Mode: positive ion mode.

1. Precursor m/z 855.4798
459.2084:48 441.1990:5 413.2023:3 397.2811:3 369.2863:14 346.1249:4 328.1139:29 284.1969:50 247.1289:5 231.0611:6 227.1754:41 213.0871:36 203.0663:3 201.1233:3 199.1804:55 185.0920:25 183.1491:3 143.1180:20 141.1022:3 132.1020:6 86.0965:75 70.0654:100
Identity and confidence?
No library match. No formula scored well. Fragments with one fitting formula: 143.1180 C7H15N2O+, 132.1020 C6H14NO2+, 86.0965 C5H12N+, 70.0654 C4H8N+. Often a marker: 86.0965 (leucine or isoleucine immonium), 70.0654 (proline immonium); isomers are possible. RT = 4.0 min

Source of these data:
Source given for the study: environmental samples
Instrument: Q Exactive
This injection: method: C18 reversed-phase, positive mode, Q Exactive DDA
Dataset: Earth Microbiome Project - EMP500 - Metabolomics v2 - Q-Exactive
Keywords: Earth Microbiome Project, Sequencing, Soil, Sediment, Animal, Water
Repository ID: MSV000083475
